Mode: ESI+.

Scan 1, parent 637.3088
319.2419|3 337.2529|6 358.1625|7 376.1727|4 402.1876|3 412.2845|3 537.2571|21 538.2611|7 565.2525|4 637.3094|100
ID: Likely formula C33H46N2O9 ([M+Na]+, ion C33H46N2NaO9+). Confidence 0.88. Retention 645 s.
Fragment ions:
337.2529 C24H33O+
358.1625 C18H25NNaO5+
376.1727 C18H27NNaO6+
537.2571 C28H38N2NaO7+
565.2525 C29H38N2NaO8+ (loss of C4H8O)
637.3094 C33H46N2NaO9+ precursor

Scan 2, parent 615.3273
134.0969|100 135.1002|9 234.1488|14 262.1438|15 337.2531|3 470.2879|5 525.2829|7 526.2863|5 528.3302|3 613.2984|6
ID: Likely formula C33H46N2O9 ([M+H]+, ion C33H47N2O9+). This ion alone may not settle the call. Confidence 0.84. Retention 645 s.
Fragment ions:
134.0969 C9H12N+
234.1488 C14H20NO2+
262.1438 C15H20NO3+
525.2829 C26H41N2O9+ (loss of C7H6)

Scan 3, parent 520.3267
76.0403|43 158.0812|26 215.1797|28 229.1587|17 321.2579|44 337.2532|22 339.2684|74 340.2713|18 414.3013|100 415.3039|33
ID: Likely formula C29H45NO7 ([M+H]+, ion C29H46NO7+). Confidence 0.80. Retention 646 s.
Fragment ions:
76.0403 C2H6NO2+
158.0812 C7H12NO3+
215.1797 C16H23+
229.1587 C16H21O+
321.2579 C24H33+
337.2532 C24H33O+
339.2684 C24H35O+
414.3013 C26H40NO3+
Candidates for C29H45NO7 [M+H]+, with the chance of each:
CC(=O)C(=O)OC1CCC2(C)C(CCC3C2CC(O)C2(C)C(C(C)CCC(=O)NCC(=O)O)CCC32)C1 (in silico) (0.10)
none of these (0.90)

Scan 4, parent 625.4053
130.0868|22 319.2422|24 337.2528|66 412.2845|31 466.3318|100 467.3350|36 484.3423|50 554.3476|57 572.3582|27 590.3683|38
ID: Likely formula C33H53NO9 ([M+NH4]+, ion C33H57N2O9+). Confidence 0.74. Retention 646 s.
Fragment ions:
130.0868 C6H12NO2+
319.2422 C24H31+
337.2528 C24H33O+
412.2845 C23H40O6+•
466.3318 C30H44NO3+
484.3423 C30H46NO4+
554.3476 C33H48NO6+ (loss of H9NO3)
572.3582 C33H50NO7+ (loss of 2 H2O + NH3)
590.3683 C33H52NO8+ (loss of H2O + NH3)

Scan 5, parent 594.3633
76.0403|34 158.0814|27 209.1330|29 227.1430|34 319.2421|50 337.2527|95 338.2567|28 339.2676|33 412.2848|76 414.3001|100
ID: Likely formula C32H51NO9 ([M+H]+, ion C32H52NO9+). Confidence 0.75. Retention 647 s.
Fragment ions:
76.0403 C2H6NO2+
158.0814 C7H12NO3+
209.1330 C16H17+
227.1430 C16H19O+
319.2421 C24H31+
337.2527 C24H33O+
412.2848 C26H38NO3+
414.3001 C26H40NO3+

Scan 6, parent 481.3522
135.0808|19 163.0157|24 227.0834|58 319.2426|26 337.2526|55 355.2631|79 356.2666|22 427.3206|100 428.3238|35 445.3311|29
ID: Likely formula C28H48O6 ([M+H]+, ion C28H49O6+). Retention 647 s.

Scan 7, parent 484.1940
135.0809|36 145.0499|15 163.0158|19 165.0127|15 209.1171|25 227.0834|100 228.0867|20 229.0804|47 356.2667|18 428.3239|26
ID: Likely formula C26H29NO8 ([M+H]+, ion C26H30NO8+). Retention 647 s.

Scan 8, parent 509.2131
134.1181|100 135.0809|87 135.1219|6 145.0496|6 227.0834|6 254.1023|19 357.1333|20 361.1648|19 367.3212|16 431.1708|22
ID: Small ions: 135.0809 C9H11O+, 134.1181 C6H16NO2+. Formula candidates: C24H33N2O10+ (score 0.20, explains 81%). Retention 648 s.

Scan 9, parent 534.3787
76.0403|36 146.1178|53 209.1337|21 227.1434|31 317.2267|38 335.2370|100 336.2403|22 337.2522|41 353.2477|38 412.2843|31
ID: Small ions: 146.1178 C7H16NO2+. Retention 648 s.

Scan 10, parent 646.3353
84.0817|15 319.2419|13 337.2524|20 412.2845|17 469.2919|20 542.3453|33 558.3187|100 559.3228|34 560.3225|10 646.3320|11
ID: Tentative composition C33H53KNO9+. This ion alone may not settle the call. Retention 649 s.

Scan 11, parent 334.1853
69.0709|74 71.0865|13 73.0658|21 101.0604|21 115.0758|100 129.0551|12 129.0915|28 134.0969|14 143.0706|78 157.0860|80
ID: Likely formula C15H24O7 ([M+NH4]+, ion C15H28NO7+). Confidence 0.86. Retention 650 s.
Fragment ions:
69.0709 C5H9+
71.0865 C5H11+
73.0658 C4H9O+
101.0604 C5H9O2+
115.0758 C6H11O2+
129.0551 C6H9O3+
129.0915 C7H13O2+
157.0860 C8H13O3+

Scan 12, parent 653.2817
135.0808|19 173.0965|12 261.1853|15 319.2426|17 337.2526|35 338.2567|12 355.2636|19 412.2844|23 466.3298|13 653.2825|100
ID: Small ions: 135.0808 C9H11O+. Retention 650 s.

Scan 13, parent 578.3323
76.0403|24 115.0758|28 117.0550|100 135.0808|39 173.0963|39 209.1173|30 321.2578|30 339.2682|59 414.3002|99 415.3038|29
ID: Likely formula C31H47NO9 ([M+H]+, ion C31H48NO9+). Confidence 0.82. Retention 651 s.
Fragment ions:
76.0403 C2H6NO2+
115.0758 C6H11O2+
117.0550 C5H9O3+
135.0808 C9H11O+
173.0963 C12H13O+
209.1173 C12H17O3+
321.2578 C24H33+
339.2682 C24H35O+
414.3002 C26H40NO3+

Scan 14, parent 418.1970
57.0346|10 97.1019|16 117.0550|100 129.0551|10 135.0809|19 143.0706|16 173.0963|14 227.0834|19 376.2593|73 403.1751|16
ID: Tentative composition C21H28N3O6+. Confidence 0.56. Retention 651 s.
Fragment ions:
57.0346 C3H5O+
97.1019 C7H13+
117.0550 C5H9O3+
129.0551 C6H9O3+
135.0809 C9H11O+
173.0963 C12H13O+
403.1751 C20H25N3O6+•

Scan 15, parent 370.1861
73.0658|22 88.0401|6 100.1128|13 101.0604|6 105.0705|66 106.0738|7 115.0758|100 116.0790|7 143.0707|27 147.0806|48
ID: Formula candidates: C18H28NO7+ (score 0.69, explains 74%). Under C18H28NO7+: peaks explained: 147.0806 C10H11O+, 115.0758 C6H11O2+, 105.0705 C8H9+, 101.0604 C5H9O2+, 73.0658 C4H9O+. Retention 653 s.

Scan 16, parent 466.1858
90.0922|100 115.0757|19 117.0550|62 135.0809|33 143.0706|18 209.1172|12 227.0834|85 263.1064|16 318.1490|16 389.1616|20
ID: Tentative composition C26H28NO7+. Confidence 0.61. Retention 653 s.
Fragment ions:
90.0922 C4H12NO+
115.0757 C6H11O2+
117.0550 C5H9O3+
135.0809 C9H11O+
209.1172 C12H17O3+
263.1064 C18H15O2+
318.1490 C21H20NO2+
389.1616 C21H25O7+ (loss of C5H3N)

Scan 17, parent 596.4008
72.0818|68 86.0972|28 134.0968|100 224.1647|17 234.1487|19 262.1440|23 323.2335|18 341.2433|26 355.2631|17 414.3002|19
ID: Likely formula C30H53N5O7 ([M+H]+, ion C30H54N5O7+). Confidence 0.87. Retention 654 s.
Fragment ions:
72.0818 C4H10N+
86.0972 C5H12N+
134.0968 C9H12N+
224.1647 C13H22NO2+
234.1487 C14H20NO2+
262.1440 C15H20NO3+
323.2335 C18H31N2O3+
Candidates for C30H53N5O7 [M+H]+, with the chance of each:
CCCCCCCCC1CC(=O)NCC(=O)NC(C(C)C)C(=O)NC(CC(C)C)C(=O)NC(C)C(=O)NC(C)C(=O)O1 (in silico) (0.07)
emericellamide D, CCCCCCC(C)C1CC(=O)NCC(=O)NC(C(C)C)C(=O)NC(CC(C)C)C(=O)NC(C)C(=O)NC(C)C(=O)O1 (0.04)
emericellamide C, CCCCCCCC1OC(=O)C(C)NC(=O)C(C)NC(=O)C(CC(C)C)NC(=O)C(C(C)C)NC(=O)CNC(=O)C1C (0.03)
none of these (0.86)

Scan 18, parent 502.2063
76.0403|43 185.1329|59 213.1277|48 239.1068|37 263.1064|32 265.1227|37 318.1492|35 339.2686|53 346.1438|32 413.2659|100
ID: Likely formula C26H31NO9 ([M+H]+, ion C26H32NO9+). Confidence 0.80. Retention 655 s.
Fragment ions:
76.0403 C2H6NO2+
185.1329 C14H17+
213.1277 C15H17O+
239.1068 C16H15O2+
263.1064 C18H15O2+
265.1227 C18H17O2+
318.1492 C21H20NO2+
346.1438 C19H22O6+•

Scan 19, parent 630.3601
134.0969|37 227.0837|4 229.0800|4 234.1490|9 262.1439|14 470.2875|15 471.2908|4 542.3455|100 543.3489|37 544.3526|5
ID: Likely formula C33H53NO9 ([M+Na]+, ion C33H53NNaO9+). This ion alone may not settle the call. Confidence 0.77. Retention 655 s.
Fragment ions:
134.0969 C9H12N+
234.1490 C14H20NO2+
262.1439 C15H20NO3+
470.2875 C26H41NNaO5+
542.3455 C30H49NNaO6+ (loss of C3H4O3)

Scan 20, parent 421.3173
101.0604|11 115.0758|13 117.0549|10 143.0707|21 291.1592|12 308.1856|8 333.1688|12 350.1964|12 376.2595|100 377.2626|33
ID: Small ions: 117.0549 C5H9O3+, 115.0758 C6H11O2+, 101.0604 C5H9O2+. Retention 655 s.

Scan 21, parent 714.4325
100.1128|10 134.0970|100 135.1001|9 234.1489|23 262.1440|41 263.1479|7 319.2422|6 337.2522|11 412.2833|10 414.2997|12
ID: Small ions: 134.0970 C9H12N+, 100.1128 C6H14N+. Retention 655 s.

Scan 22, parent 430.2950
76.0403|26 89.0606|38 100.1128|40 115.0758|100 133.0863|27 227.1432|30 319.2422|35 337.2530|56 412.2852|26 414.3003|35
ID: [M+H-2H2O]+ of C26H43NO6; a weak lead is glycocholic acid, CC(CCC(=O)NCC(=O)O)C1CCC2C3C(O)CC4CC(O)CCC4(C)C3CC(O)C12C or something close to it. Likely class: Steroids and steroid derivatives. Confidence 0.54. Retention 657 s.
Fragment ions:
76.0403 C2H6NO2+
100.1128 C6H14N+
115.0758 C6H11O2+
227.1432 C16H19O+
319.2422 C24H31+
337.2530 C24H33O+ (loss of C2H7NO3)
412.2852 C26H38NO3+ (loss of H2O)

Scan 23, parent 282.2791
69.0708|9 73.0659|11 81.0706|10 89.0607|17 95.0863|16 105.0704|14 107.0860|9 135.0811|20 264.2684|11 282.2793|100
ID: The ion is C18H36NO+. May be an in-source fragment. Confidence 0.94. Retention 658 s.
Fragment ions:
69.0708 C5H9+
73.0659 C4H9O+
81.0706 C6H9+
95.0863 C7H11+
105.0704 C8H9+
107.0860 C8H11+
264.2684 C18H34N+ (loss of H2O)
282.2793 C18H36NO+ precursor

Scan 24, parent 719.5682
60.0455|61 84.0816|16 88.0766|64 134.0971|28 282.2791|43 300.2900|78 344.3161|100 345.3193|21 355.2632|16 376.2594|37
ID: Small ions: 134.0971 C9H12N+, 88.0766 C4H10NO+, 84.0816 C5H10N+. Commonly read as 84.0816 (lysine or pipecolate immonium), though other structures fit. Formula candidates: C39H80N2O7P+ (score 0.27, explains 73%). Retention 658 s.

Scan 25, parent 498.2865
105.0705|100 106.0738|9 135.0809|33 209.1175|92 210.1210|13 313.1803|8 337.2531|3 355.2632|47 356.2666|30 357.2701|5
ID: Tentative composition C29H40NO6+. Likely class: Benzene and substituted derivatives. Confidence 0.65. Retention 658 s.
Fragment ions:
105.0705 C8H9+
135.0809 C9H11O+
209.1175 C12H17O3+
313.1803 C20H25O3+
355.2632 C24H35O2+

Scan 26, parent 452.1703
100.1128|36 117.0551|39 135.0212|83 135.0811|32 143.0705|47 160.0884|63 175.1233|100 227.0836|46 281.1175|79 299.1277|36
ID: Small ions: 135.0811 C9H11O+, 117.0551 C5H9O3+, 100.1128 C6H14N+. Retention 659 s.

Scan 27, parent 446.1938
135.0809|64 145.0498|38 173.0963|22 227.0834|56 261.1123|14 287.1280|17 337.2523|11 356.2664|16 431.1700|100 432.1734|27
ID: Small ions: 135.0809 C9H11O+. Formula candidates: C20H33NO8P+ (score 0.20, explains 76%); C21H33ClNO7+ (score 0.09, explains 72%). Retention 659 s.

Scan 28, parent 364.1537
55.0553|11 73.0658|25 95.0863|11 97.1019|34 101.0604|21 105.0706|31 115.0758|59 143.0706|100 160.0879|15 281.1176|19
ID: Tentative composition C22H22NO4+. This scan alone may not settle the call. Confidence 0.82. Retention 661 s.
Fragment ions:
55.0553 C4H7+
73.0658 C4H9O+
95.0863 C7H11+
97.1019 C7H13+
101.0604 C5H9O2+
105.0706 C8H9+
115.0758 C6H11O2+
160.0879 C11H12O+•
281.1176 C18H17O3+ (loss of C4H5NO)

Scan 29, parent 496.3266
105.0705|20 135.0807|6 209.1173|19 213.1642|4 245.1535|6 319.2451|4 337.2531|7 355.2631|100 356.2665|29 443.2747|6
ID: [M+NH4]+ of C27H42O7; a weak lead is CC(=O)C(=O)OC1CCC2(C)C(C1)CC(O)C1C2CC(O)C2(C)C(C(C)CCC(=O)O)CCC12 or something close to it. Likely class: Steroids and steroid derivatives. Confidence 0.51. Retention 662 s.
Fragment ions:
105.0705 C8H9+
135.0807 C9H11O+
209.1173 C12H17O3+
213.1642 C16H21+
245.1535 C16H21O2+
337.2531 C24H33O+
355.2631 C24H35O2+
Candidates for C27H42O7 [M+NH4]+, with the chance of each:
CC(=O)C(=O)OC1CCC2(C)C(C1)CC(O)C1C2CC(O)C2(C)C(C(C)CCC(=O)O)CCC12 (0.36)
COC(=O)CCC(C)C1CCC2C3C(OC=O)CC4CC(O)CCC4(C)C3CC(OC=O)C12C (0.03)
none of these (0.61)

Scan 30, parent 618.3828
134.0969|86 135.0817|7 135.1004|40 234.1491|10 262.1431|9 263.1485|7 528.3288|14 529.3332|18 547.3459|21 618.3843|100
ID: Likely formula C30H53N5O7 ([M+Na]+, ion C30H53N5NaO7+). This ion alone may not settle the call. Confidence 0.77. Retention 662 s.
Fragment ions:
134.0969 C9H12N+
135.0817 C9H11O+
234.1491 C14H20NO2+
263.1485 C11H20N4NaO2+
528.3288 C27H45N4NaO5+•

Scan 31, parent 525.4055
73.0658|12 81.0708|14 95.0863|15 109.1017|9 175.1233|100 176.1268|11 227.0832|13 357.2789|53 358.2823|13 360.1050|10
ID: Small ions: 109.1017 C8H13+, 95.0863 C7H11+, 81.0708 C6H9+. Formula candidates: C33H53N2O3+ (score 0.25, explains 73%). Retention 663 s.

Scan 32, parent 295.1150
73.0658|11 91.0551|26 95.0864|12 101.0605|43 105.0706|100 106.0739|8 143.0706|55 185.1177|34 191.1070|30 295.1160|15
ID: Likely formula C13H20O6 ([M+Na]+, ion C13H20NaO6+). Confidence 0.80. Retention 663 s.
Fragment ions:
73.0658 C4H9O+
91.0551 C7H7+
95.0864 C7H11+
101.0605 C5H9O2+
105.0706 C8H9+
185.1177 C10H17O3+
191.1070 C12H15O2+
295.1160 C13H20NaO6+ precursor

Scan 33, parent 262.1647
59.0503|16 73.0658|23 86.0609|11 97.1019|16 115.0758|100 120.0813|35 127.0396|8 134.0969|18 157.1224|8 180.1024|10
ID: Tentative composition C12H24NO5+. Confidence 0.89. Retention 664 s.
Fragment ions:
59.0503 C3H7O+
73.0658 C4H9O+
97.1019 C7H13+
115.0758 C6H11O2+
127.0396 C6H7O3+
157.1224 C9H17O2+
180.1024 C10H14NO2+ (loss of C2H10O3)

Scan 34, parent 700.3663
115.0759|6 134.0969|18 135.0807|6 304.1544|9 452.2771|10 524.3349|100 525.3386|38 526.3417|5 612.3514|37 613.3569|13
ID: Likely formula C36H55NO11 ([M+Na]+, ion C36H55NNaO11+). This ion alone may not settle the call. Confidence 0.82. Retention 664 s.
Fragment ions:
115.0759 C6H11O2+
134.0969 C9H12N+
135.0807 C9H11O+
304.1544 C17H22NO4+
452.2771 C26H39NNaO4+
524.3349 C30H47NNaO5+
612.3514 C33H51NNaO8+ (loss of C3H4O3)

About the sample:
Source: Fusarium fujikuroi
Acquired on: Q Exactive
Run details: medium: high-nitrogen ICI medium (60 mM NH4NO3); material: culture extract; treatment: conditioned medium of R. solanacearum GMI1000 (ralsolamycin producer)
Title: Fusarium
Repository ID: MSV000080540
